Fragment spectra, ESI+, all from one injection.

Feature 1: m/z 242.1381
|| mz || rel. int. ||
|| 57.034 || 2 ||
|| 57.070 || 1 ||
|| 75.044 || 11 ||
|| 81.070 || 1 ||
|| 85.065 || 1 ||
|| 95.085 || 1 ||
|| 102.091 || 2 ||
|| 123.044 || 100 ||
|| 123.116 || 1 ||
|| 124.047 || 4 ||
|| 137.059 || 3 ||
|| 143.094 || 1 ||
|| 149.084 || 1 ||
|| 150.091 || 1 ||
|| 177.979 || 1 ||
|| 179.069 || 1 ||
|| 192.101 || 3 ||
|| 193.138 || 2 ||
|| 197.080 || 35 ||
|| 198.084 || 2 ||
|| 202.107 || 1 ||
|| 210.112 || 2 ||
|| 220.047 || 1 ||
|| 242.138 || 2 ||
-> Ion C12H20NO4+, likely [M+NH4]+ of C12H16O4; structure open. Retention 0.6 min.
Fragment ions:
- 242.138: C12H20NO4+ (precursor)
- 197.080: C10H13O4+
- 123.044: C7H7O2+
- 75.044: C3H7O2+

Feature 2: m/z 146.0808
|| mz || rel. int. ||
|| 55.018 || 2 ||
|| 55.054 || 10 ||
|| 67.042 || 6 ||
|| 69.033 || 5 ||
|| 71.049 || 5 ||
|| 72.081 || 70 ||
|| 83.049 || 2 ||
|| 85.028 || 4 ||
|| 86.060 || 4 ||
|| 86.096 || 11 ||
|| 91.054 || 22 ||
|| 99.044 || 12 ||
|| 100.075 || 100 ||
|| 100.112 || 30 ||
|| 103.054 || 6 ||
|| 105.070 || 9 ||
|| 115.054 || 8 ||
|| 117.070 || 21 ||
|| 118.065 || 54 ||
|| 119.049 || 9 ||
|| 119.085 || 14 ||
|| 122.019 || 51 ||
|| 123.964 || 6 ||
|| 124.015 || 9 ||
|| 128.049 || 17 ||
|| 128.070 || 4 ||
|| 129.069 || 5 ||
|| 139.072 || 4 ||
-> Ion C6H12NO3+, likely [M+H]+ of C6H11NO3; structure open. Retention 0.7 min.

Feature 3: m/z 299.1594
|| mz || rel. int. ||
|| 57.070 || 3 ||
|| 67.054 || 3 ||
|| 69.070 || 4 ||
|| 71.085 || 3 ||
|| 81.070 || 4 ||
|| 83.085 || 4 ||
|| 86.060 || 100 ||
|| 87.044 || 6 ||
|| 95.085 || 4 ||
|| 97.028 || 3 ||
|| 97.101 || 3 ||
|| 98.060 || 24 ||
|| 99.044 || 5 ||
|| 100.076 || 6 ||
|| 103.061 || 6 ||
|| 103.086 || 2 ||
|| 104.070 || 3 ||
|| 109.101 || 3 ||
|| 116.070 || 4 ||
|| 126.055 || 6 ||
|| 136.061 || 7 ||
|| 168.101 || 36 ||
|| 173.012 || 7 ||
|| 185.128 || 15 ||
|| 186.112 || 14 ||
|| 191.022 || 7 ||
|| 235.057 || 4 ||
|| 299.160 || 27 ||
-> Tentative composition C14H23N2O5+. Retention 0.6 min.
Fragment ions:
- 299.160: C14H23N2O5+ (precursor)
- 186.112: C9H16NO3+
- 185.128: C9H17N2O2+
- 168.101: C9H14NO2+
- 126.055: C6H8NO2+
- 116.070: C5H10NO2+
- 100.076: C5H10NO+
- 99.044: C5H7O2+
- 98.060: C5H8NO+
- 95.085: C7H11+
- 87.044: C4H7O2+
- 86.060: C4H8NO+
- 83.085: C6H11+
- 81.070: C6H9+
- 69.070: C5H9+

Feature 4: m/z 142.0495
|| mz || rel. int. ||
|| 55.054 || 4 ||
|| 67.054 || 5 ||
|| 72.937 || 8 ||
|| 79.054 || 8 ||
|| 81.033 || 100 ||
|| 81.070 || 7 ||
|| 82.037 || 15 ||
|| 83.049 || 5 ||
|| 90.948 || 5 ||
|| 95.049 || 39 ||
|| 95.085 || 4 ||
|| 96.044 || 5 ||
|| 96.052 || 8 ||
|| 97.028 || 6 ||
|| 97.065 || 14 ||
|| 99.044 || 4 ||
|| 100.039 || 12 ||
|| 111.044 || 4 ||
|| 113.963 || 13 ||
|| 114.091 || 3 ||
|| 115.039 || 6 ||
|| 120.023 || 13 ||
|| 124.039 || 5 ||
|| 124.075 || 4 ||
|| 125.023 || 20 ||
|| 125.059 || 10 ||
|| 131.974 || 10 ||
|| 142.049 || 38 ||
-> Ion formula C6H8NO3+; adduct and structure open. This scan alone may not settle the call. Retention 0.6 min.
Fragment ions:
- 142.049: C6H8NO3+ (precursor)
- 125.023: C6H5O3+
- 124.039: C6H6NO2+
- 115.039: C5H7O3+
- 100.039: C4H6NO2+
- 97.028: C5H5O2+
- 96.044: C5H6NO+
- 83.049: C5H7O+
- 81.033: C5H5O+
- 67.054: C5H7+
- 55.054: C4H7+

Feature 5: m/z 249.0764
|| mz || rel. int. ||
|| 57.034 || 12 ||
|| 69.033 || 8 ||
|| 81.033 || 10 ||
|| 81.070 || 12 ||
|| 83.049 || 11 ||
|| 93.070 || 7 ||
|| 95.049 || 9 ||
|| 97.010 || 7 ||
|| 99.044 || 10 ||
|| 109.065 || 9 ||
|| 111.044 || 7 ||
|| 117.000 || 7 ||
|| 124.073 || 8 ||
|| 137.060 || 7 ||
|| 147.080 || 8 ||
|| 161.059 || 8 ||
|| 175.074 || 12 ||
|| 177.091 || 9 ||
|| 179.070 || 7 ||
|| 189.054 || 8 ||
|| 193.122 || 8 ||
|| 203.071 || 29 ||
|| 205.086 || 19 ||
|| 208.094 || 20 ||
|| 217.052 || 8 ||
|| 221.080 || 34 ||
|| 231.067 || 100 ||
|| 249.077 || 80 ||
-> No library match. No formula scored well. Losses from the precursor: H2O to 231.067, CH2O2 to 203.071. Small ions: 137.060 C8H9O2+, 111.044 C6H7O2+, 109.065 C7H9O+, 99.044 C5H7O2+, 95.049 C6H7O+, 93.070 C7H9+, 83.049 C5H7O+, 81.070 C6H9+, 81.033 C5H5O+, 69.033 C4H5O+, 57.034 C3H5O+. Retention 0.6 min.

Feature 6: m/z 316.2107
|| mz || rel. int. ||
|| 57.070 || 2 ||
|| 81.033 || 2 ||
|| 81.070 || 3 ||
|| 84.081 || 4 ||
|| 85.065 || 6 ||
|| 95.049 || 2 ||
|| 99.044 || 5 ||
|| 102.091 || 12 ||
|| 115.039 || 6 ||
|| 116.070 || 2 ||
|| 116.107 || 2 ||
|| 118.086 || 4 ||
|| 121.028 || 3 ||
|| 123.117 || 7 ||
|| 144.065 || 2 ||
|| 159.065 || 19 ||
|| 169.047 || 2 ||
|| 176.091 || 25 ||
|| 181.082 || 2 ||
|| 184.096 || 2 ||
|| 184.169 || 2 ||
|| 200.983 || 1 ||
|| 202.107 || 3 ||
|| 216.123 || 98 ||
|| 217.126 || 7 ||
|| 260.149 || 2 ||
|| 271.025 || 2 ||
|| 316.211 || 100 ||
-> Tentatively COC(=O)CCC(=O)OCCN1C(C)(C)CC(O)CC1(C)C (C16H29NO5, [M+H]+). Retention 0.5 min.
Fragment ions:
- 316.211: C16H30NO5+ (precursor)
- 216.123: C10H18NO4+
- 176.091: C7H14NO4+
- 159.065: C7H11O4+
- 123.117: C9H15+
- 118.086: C5H12NO2+
- 115.039: C5H7O3+
- 102.091: C5H12NO+
- 99.044: C5H7O2+
- 85.065: C5H9O+
Ranked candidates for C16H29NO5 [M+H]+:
- 0.64 COC(=O)CCC(=O)OCCN1C(C)(C)CC(O)CC1(C)C
- 0.06 C=C(CC(=O)OC)OOCCN1C(C)(C)CC(O)CC1(C)C
- 0.03 COC(=O)CCC(=O)OCCN1C(C)(C)CCC(O)C1(C)C
- 0.27 something else

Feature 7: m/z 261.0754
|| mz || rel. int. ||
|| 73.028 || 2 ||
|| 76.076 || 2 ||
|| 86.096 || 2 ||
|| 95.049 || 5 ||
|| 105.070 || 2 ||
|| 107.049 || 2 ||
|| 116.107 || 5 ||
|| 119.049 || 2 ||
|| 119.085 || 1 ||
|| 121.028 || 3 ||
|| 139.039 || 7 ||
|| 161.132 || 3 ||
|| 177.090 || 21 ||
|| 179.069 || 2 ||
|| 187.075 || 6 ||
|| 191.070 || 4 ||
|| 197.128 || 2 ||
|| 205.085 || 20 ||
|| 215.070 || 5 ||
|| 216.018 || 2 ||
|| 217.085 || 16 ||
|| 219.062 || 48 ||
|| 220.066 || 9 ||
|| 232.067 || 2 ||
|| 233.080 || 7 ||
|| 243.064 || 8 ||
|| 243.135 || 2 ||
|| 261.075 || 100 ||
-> Ion formula C14H13O5+; adduct and structure open. This scan alone may not settle the call. Retention 0.7 min.
Fragment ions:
- 261.075: C14H13O5+ (precursor)
- 243.064: C14H11O4+
- 233.080: C13H13O4+
- 217.085: C13H13O3+
- 215.070: C13H11O3+
- 205.085: C12H13O3+
- 191.070: C11H11O3+
- 187.075: C12H11O2+
- 177.090: C11H13O2+
- 139.039: C7H7O3+
- 121.028: C7H5O2+
- 105.070: C8H9+
- 95.049: C6H7O+
Ranked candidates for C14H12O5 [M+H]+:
- 0.05 COc1cc(O)c2c(=O)oc3c(c2c1)C(=O)CC3C
- 0.05 1-deoxyrubralactone, COc1cc(O)c2c(=O)oc3c(c2c1)C(C)CC3=O
- 0.03 6-hydroxy-2,3,8-trimethyl-4-oxochromene-5,7-dicarbaldehyde, Cc1oc2c(C)c(C=O)c(O)c(C=O)c2c(=O)c1C
- 0.87 something else

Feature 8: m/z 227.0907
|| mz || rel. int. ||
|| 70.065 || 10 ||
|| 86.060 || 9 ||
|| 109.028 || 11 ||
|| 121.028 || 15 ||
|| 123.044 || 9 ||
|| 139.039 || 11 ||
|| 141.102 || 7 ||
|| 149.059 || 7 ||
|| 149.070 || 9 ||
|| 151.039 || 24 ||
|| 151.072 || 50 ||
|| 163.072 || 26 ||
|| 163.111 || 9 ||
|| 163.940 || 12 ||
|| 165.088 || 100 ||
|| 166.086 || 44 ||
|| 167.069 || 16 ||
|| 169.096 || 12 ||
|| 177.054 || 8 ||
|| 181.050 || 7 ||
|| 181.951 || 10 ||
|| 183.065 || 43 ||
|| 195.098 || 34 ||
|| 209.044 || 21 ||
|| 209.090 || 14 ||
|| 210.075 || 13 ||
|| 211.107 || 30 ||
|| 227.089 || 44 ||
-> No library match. No formula scored well. Losses from the precursor: C2H4O2 to 167.069. Small ions: 169.096 C8H13N2O2+, 139.039 C7H7O3+, 123.044 C7H7O2+, 109.028 C6H5O2+, 86.060 C4H8NO+, 70.065 C4H8N+. Retention 0.6 min.

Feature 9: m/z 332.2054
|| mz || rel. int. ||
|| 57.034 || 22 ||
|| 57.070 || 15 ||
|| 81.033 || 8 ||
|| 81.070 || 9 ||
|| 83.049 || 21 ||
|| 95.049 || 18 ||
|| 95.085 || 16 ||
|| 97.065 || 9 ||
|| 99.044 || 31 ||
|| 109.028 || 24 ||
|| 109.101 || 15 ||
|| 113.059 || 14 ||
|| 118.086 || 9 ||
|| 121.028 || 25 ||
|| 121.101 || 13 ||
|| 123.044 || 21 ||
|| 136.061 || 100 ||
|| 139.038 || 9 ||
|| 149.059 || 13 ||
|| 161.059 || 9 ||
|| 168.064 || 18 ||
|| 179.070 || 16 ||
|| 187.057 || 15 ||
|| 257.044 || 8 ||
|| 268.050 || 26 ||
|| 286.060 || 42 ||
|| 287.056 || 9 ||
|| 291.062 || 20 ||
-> Ion C16H30NO6+, likely [M+NH4]+ of C16H26O6; structure open. This scan alone may not settle the call. Retention 0.6 min.
Fragment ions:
- 179.070: C10H11O3+
- 161.059: C10H9O2+
- 149.059: C9H9O2+
- 139.038: C7H7O3+
- 123.044: C7H7O2+
- 121.028: C7H5O2+
- 113.059: C6H9O2+
- 109.101: C8H13+
- 109.028: C6H5O2+
- 99.044: C5H7O2+
- 97.065: C6H9O+
- 95.085: C7H11+
- 95.049: C6H7O+
- 83.049: C5H7O+
- 81.070: C6H9+
- 81.033: C5H5O+
- 57.070: C4H9+
- 57.034: C3H5O+

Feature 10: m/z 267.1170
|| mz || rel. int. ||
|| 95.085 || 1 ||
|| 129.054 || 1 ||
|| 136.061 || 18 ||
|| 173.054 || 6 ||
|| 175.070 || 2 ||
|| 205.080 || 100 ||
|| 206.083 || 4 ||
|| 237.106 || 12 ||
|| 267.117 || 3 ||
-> Ion C8H16N6NaO3+, likely [M+Na]+ of C8H16N6O3; structure open. Retention 0.6 min.
Fragment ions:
- 267.117: C8H16N6NaO3+ (precursor)
- 237.106: C7H14N6NaO2+
- 205.080: C6H10N6NaO+
- 136.061: C5H6N5+
Ranked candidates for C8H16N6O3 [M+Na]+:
- 0.47 COCN(COC)c1nc(N)nc(NCO)n1
- 0.10 COCNc1nc(NCO)nc(NCOC)n1
- 0.05 COCNc1nc(N)nc(N(CO)COC)n1
- 0.38 something else

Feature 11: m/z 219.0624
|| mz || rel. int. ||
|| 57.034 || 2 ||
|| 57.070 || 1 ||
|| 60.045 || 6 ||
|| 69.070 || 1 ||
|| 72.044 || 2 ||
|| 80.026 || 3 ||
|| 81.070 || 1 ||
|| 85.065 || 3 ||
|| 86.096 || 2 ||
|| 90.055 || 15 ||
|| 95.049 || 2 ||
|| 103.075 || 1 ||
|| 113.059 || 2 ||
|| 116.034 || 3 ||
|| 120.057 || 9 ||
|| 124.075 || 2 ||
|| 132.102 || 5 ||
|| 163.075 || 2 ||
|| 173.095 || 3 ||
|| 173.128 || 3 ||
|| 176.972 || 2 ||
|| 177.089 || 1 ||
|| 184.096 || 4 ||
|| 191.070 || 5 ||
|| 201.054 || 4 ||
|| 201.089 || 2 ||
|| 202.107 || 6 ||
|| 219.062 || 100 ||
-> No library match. No formula scored well. Small ions: 116.034 C4H6NO3+, 113.059 C6H9O2+, 95.049 C6H7O+, 90.055 C3H8NO2+, 86.096 C5H12N+, 85.065 C5H9O+, 81.070 C6H9+, 72.044 C3H6NO+, 69.070 C5H9+, 60.045 C2H6NO+, 57.070 C4H9+, 57.034 C3H5O+. Retention 0.6 min.

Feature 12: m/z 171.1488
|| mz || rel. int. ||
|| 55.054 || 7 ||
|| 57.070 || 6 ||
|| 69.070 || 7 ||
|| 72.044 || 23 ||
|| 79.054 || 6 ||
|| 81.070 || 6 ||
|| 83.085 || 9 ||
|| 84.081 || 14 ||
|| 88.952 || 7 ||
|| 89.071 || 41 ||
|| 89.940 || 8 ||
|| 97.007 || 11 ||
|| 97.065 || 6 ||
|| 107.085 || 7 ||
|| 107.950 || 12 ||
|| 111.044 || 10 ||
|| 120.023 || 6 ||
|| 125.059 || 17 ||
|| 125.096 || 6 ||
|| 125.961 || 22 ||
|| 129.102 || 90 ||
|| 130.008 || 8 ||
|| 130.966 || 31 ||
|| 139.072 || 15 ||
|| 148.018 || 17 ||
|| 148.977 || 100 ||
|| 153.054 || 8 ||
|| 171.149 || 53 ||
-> Ion C9H19N2O+, likely [M+H]+ of C9H18N2O; structure open. Retention 0.6 min.

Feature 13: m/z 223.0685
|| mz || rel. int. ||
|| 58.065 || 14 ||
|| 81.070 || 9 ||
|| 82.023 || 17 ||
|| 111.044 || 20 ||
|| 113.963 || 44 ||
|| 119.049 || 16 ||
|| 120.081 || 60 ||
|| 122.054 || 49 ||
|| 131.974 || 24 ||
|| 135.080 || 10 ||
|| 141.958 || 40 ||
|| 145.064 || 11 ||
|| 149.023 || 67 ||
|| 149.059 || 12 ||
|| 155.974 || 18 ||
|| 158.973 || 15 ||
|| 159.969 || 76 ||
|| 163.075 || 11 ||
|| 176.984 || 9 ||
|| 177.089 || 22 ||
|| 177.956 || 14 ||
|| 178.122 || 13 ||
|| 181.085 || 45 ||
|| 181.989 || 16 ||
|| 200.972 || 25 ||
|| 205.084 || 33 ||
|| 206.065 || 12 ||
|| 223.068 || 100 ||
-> Ion formula C8H12N2NaO4+; adduct and structure open. This ion alone may not settle the call. Retention 0.6 min.

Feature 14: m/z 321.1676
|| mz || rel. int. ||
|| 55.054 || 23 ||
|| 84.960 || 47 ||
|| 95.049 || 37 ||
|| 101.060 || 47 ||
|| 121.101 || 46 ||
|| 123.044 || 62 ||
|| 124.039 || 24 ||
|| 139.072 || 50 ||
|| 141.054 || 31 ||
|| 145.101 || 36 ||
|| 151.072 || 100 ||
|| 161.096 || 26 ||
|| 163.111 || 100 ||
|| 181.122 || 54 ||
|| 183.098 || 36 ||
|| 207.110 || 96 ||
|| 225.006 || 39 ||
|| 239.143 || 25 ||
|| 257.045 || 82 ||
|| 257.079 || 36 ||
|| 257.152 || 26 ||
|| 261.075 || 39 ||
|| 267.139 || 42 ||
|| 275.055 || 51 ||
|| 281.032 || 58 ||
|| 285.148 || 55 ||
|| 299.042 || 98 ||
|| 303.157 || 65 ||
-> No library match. No formula scored well. Losses from the precursor: H2O to 303.157, CH2O2 + H2O to 257.152. Small ions: 163.111 C11H15O+, 145.101 C11H13+, 141.054 C7H9O3+, 123.044 C7H7O2+, 101.060 C5H9O2+, 95.049 C6H7O+, 55.054 C4H7+. Retention 0.7 min.

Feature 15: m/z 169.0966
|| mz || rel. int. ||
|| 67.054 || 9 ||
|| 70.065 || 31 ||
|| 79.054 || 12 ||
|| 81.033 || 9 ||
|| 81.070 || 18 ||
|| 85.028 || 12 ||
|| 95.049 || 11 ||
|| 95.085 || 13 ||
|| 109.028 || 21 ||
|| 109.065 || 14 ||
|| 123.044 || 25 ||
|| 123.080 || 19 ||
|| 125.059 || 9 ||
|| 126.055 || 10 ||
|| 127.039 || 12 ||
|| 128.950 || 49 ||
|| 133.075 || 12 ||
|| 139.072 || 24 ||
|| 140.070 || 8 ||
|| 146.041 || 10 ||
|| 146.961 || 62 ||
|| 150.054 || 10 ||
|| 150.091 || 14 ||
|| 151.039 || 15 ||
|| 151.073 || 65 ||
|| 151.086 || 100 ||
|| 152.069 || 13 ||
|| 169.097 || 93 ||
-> Tentative composition C8H13N2O2+. Retention 0.5 min.
Fragment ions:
- 169.097: C8H13N2O2+ (precursor)
- 152.069: C8H10NO2+
- 151.086: C8H11N2O+
- 140.070: C7H10NO2+
- 133.075: C8H9N2+
- 126.055: C6H8NO2+
- 125.059: C7H9O2+
- 123.044: C7H7O2+
- 109.065: C7H9O+
- 109.028: C6H5O2+
- 95.085: C7H11+
- 95.049: C6H7O+
- 85.028: C4H5O2+
- 81.070: C6H9+
- 81.033: C5H5O+
- 79.054: C6H7+
- 70.065: C4H8N+
- 67.054: C5H7+

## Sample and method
Organism or sample type: Alternaria
Acquired on: Q Exactive
This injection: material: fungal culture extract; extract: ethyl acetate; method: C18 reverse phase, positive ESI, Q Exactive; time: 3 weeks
Data set: Chemical and Genetic Fungal Diversity
